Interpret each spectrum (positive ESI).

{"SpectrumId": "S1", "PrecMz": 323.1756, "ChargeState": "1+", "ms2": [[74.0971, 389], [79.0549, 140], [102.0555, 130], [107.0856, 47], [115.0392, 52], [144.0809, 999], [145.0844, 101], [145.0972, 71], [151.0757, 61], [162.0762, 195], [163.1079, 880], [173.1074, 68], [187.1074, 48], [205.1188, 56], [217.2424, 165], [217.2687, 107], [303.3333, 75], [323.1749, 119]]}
Tentative composition C20H23N2O2+. The call may need more than this one scan. (p = 0.77). Retention time: 214 s.
Fragment ions: 74.0971 C4H12N+; 79.0549 C6H7+; 102.0555 C4H8NO2+; 107.0856 C8H11+; 144.0809 C10H10N+; 145.0972 C6H13N2O2+; 151.0757 C9H11O2+; 173.1074 C11H13N2+; 323.1749 C20H23N2O2+ (precursor)

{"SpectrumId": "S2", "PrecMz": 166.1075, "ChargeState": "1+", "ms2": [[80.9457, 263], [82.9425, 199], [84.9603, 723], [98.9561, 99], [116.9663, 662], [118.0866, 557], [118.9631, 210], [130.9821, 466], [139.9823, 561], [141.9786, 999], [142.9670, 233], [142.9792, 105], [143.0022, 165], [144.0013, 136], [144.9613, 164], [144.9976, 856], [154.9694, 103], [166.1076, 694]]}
Composition C6H16NO4+; not identified further. This scan alone may not settle the call. Some main peaks are unassigned, so the spectrum may be mixed. Retention time: 221 s.

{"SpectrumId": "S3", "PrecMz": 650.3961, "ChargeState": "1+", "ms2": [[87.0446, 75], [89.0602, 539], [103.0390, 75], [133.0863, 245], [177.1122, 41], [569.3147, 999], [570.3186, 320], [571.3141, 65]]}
Fragments with one fitting formula: 133.0863 C6H13O3+, 103.0390 C4H7O3+, 89.0602 C4H9O2+, 87.0446 C4H7O2+. Retention time: 242 s.

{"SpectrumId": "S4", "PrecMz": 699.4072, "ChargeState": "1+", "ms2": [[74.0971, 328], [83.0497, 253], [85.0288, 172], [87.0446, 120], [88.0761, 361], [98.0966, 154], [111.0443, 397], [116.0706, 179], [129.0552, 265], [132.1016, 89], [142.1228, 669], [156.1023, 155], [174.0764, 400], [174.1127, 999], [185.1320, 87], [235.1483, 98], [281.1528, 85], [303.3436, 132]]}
Candidate ion formulas, none certain: C35H59N2O12+ 0.11. Fragments with one fitting formula: 174.1127 C8H16NO3+, 174.0764 C7H12NO4+, 156.1023 C8H14NO2+, 142.1228 C8H16NO+, 129.0552 C6H9O3+, 116.0706 C5H10NO2+, 111.0443 C6H7O2+, 98.0966 C6H12N+, 88.0761 C4H10NO+, 87.0446 C4H7O2+, 85.0288 C4H5O2+, 83.0497 C5H7O+. Retention time: 246 s.

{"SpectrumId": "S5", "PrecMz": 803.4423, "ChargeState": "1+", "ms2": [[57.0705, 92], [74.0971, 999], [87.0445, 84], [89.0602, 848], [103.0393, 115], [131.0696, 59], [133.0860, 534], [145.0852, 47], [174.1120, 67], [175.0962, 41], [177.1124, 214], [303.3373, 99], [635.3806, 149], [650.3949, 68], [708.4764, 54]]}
Fragments with one fitting formula: 133.0860 C6H13O3+, 103.0393 C4H7O3+, 89.0602 C4H9O2+, 87.0445 C4H7O2+. Retention time: 264 s.

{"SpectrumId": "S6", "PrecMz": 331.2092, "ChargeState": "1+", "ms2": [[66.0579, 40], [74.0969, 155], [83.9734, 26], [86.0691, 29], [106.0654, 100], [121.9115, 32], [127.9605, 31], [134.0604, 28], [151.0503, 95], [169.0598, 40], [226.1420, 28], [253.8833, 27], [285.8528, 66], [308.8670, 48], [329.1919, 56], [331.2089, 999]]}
Fragments with one fitting formula: 106.0654 C7H8N+, 74.0969 C4H12N+. Retention time: 280 s.

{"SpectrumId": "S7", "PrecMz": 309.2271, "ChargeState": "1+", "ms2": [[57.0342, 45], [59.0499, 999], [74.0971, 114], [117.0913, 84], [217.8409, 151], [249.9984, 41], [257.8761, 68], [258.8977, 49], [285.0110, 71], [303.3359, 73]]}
Tentative composition C15H33O6+. The call may need more than this one scan. (p = 0.73). Retention time: 281 s.
Fragment ions: 57.0342 C3H5O+; 59.0499 C3H7O+; 117.0913 C6H13O2+

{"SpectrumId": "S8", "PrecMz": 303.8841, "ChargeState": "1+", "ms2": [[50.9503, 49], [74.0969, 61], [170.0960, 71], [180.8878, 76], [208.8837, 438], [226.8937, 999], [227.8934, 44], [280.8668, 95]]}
Reads as inorganic or metal-containing ion. (p = 0.80). Retention time: 284 s.

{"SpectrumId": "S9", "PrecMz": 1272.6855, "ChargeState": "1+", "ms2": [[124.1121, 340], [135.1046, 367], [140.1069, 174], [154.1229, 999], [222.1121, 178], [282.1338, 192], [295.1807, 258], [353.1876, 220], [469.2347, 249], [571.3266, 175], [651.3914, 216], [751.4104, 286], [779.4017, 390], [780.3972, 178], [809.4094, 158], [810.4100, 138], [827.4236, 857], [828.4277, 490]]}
Fragments with one fitting formula: 154.1229 C9H16NO+, 140.1069 C8H14NO+, 124.1121 C8H14N+. Retention time: 317 s.

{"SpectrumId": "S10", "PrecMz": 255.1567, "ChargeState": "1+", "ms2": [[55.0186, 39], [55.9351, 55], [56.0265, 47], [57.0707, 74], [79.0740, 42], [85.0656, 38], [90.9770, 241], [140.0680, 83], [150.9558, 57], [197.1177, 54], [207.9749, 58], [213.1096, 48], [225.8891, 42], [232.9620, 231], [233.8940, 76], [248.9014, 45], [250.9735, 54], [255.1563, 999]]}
Precursor loses C3H6 to 213.1096. Retention time: 324 s.

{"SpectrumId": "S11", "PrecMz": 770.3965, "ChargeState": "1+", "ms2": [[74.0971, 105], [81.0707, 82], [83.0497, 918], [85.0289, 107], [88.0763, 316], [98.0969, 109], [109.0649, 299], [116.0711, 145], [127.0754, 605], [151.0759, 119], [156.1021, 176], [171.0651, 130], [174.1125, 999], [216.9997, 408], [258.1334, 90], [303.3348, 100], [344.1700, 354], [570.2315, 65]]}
Tentative composition C38H60NO15+. (p = 0.81). Retention time: 330 s.
Fragment ions: 81.0707 C6H9+; 83.0497 C5H7O+; 85.0289 C4H5O2+; 109.0649 C7H9O+; 127.0754 C7H11O2+; 151.0759 C9H11O2+; 156.1021 C8H14NO2+; 171.0651 C8H11O4+; 174.1125 C8H16NO3+; 258.1334 C12H20NO5+; 344.1700 C16H26NO7+

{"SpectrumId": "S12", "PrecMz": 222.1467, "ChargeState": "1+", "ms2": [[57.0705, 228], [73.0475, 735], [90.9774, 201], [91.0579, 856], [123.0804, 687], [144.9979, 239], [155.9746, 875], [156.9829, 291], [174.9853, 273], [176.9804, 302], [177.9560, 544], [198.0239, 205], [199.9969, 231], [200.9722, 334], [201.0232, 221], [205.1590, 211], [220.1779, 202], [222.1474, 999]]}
Unknown. Retention time: 335 s.

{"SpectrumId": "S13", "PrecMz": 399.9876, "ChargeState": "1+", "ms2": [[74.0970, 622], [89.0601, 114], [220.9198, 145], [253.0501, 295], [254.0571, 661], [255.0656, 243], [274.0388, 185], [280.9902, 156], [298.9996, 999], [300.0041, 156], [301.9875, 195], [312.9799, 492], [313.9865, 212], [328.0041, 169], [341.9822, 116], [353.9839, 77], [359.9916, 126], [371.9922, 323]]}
Precursor loses CO to 371.9922, C3H2O3 to 313.9865. Fragments with one fitting formula: 89.0601 C4H9O2+. Retention time: 338 s.

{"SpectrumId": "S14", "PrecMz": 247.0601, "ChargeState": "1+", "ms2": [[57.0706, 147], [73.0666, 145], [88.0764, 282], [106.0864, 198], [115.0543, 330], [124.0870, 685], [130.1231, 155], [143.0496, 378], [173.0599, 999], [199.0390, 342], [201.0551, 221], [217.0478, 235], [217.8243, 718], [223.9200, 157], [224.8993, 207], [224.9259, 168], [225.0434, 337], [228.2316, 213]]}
Tentative composition C13H11O5+. Retention time: 353 s.

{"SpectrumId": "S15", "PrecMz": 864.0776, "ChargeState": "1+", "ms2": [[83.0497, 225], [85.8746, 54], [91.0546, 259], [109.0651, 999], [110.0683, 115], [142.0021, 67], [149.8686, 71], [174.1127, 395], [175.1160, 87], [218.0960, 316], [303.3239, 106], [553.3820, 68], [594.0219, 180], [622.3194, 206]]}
Fragments with one fitting formula: 174.1127 C8H16NO3+, 109.0651 C7H9O+, 91.0546 C7H7+, 83.0497 C5H7O+. Retention time: 404 s.

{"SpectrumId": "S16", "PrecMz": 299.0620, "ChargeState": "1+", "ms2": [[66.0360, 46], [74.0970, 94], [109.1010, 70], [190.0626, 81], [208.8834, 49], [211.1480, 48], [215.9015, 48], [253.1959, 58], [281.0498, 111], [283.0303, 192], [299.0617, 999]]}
Fragments with one fitting formula: 74.0970 C4H12N+. Retention time: 432 s.

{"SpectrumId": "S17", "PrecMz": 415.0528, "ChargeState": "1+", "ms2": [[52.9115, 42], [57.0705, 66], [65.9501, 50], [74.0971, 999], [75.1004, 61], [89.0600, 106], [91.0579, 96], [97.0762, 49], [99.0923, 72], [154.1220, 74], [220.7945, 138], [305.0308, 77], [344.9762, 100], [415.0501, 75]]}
Fragments with one fitting formula: 99.0923 C5H11N2+, 89.0600 C4H9O2+. Retention time: 436 s.

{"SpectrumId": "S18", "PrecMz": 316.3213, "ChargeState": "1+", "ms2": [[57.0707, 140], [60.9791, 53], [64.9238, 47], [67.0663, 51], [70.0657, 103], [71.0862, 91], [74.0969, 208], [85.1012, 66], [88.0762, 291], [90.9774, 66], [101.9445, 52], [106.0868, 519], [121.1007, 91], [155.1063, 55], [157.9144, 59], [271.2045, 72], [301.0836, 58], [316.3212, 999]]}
Composition C19H42NO2+; not identified further. (p = 0.94). Retention time: 518 s.
Fragment ions: 57.0707 C4H9+; 70.0657 C4H8N+; 71.0862 C5H11+; 74.0969 C4H12N+; 85.1012 C6H13+; 88.0762 C4H10NO+; 106.0868 C4H12NO2+; 121.1007 C9H13+; 316.3212 C19H42NO2+ (precursor)
Ranked candidates: FA 19:0, CCCCCCCCCCCCCCCCCCC(=O)O as [M+NH4]+ (29%); Methyl stearate, CCCCCCCCCCCCCCCCCC(=O)OC as [M+NH4]+ (16%); 2-[2-hydroxyethyl(pentadecyl)amino]ethanol, CCCCCCCCCCCCCCCN(CCO)CCO as [M+H]+ (6%); other (49%)

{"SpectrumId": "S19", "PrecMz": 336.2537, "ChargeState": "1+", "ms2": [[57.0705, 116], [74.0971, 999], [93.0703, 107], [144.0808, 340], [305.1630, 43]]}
Tentative composition C20H34NO3+. (p = 0.78). Retention time: 520 s.
Fragment ions: 57.0705 C4H9+; 74.0971 C4H12N+; 93.0703 C7H9+; 144.0808 C10H10N+

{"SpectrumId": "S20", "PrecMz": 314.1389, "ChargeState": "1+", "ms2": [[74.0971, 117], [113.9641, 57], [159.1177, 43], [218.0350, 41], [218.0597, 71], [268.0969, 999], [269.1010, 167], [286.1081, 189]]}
Likely Coumarin 314, CCOC(=O)c1cc2cc3c4c(c2oc1=O)CCCN4CCC3 (C18H19NO4, [M+H]+). Likely class: Coumarins and derivatives. (p = 0.88). Retention time: 544 s.
Fragment ions: 74.0971 C4H12N+; 159.1177 C12H15+; 218.0597 C15H8NO+ (loss of C3H12O3); 268.0969 C16H14NO3+ (loss of C2H6O); 286.1081 C16H16NO4+ (loss of C2H4)
Ranked candidates for C18H19NO4 [M+H]+: Coumarin 314, CCOC(=O)c1cc2cc3c4c(c2oc1=O)CCCN4CCC3 (88%); other (12%)

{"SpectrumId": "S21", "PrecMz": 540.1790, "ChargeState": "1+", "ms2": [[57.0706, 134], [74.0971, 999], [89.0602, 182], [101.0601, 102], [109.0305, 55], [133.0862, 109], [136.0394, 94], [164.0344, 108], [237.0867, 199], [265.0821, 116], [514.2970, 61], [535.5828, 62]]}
Fragments with one fitting formula: 133.0862 C6H13O3+, 101.0601 C5H9O2+, 89.0602 C4H9O2+. Retention time: 547 s.

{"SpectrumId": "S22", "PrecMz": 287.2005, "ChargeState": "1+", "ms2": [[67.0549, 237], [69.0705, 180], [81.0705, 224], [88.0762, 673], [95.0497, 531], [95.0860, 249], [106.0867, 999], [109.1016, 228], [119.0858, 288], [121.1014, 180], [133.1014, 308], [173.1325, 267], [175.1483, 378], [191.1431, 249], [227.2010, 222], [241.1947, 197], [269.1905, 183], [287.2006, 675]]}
Tentative composition C19H27O2+. (p = 0.86). Retention time: 554 s.
Fragment ions: 67.0549 C5H7+; 69.0705 C5H9+; 81.0705 C6H9+; 95.0497 C6H7O+; 95.0860 C7H11+; 109.1016 C8H13+; 119.0858 C9H11+; 121.1014 C9H13+; 133.1014 C10H13+; 173.1325 C13H17+; 175.1483 C13H19+; 191.1431 C13H19O+ (loss of C6H8O); 241.1947 C18H25+ (loss of CH2O2); 269.1905 C19H25O+ (loss of H2O); 287.2006 C19H27O2+ (precursor)

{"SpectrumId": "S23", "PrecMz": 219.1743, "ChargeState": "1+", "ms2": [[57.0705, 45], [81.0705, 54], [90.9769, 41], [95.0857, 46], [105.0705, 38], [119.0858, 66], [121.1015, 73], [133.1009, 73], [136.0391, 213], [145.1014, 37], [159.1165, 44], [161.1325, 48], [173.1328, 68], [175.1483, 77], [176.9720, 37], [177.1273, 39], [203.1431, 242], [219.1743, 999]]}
Likely formula C15H22O ([M+H]+, ion C15H23O+). (p = 0.72). Retention time: 560 s.
Fragment ions: 57.0705 C4H9+; 81.0705 C6H9+; 95.0857 C7H11+; 105.0705 C8H9+; 119.0858 C9H11+; 121.1015 C9H13+ (loss of C6H10O); 133.1009 C10H13+ (loss of C5H10O); 145.1014 C11H13+ (loss of C4H10O); 159.1165 C12H15+ (loss of C3H8O); 161.1325 C12H17+ (loss of C3H6O); 173.1328 C13H17+ (loss of C2H6O); 175.1483 C13H19+ (loss of C2H4O); 177.1273 C12H17O+ (loss of C3H6); 203.1431 C14H19O+ (loss of CH4); 219.1743 C15H23O+ (precursor)

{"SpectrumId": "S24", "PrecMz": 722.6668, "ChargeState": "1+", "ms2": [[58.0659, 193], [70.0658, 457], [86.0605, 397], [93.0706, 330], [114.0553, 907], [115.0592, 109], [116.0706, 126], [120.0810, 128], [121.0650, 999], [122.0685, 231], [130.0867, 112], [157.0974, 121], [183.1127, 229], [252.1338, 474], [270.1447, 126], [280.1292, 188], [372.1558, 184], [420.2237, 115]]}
Fragments with one fitting formula: 157.0974 C7H13N2O2+, 130.0867 C6H12NO2+, 121.0650 C8H9O+, 120.0810 C8H10N+, 116.0706 C5H10NO2+, 114.0553 C5H8NO2+, 86.0605 C4H8NO+. Retention time: 560 s.

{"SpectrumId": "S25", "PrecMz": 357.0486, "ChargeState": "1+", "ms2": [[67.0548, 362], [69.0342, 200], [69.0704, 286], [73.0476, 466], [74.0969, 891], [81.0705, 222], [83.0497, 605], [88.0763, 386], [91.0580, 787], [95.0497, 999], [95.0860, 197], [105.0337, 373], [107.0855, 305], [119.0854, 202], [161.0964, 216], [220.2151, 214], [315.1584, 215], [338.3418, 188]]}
Fragments with one fitting formula: 119.0854 C9H11+, 107.0855 C8H11+, 95.0860 C7H11+, 95.0497 C6H7O+, 88.0763 C4H10NO+, 83.0497 C5H7O+, 74.0969 C4H12N+, 69.0704 C5H9+, 67.0548 C5H7+. Retention time: 565 s.

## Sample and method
Acquired on: Q Exactive HF
Preparation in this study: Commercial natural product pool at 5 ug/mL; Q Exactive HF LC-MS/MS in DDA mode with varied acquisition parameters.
Sample: method: DDA, isolation window setting 4; material: commercial natural products pool; dose: 5 ug/mL
Title: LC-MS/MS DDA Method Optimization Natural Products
Tags: Natural compounds, Parameters, DDA
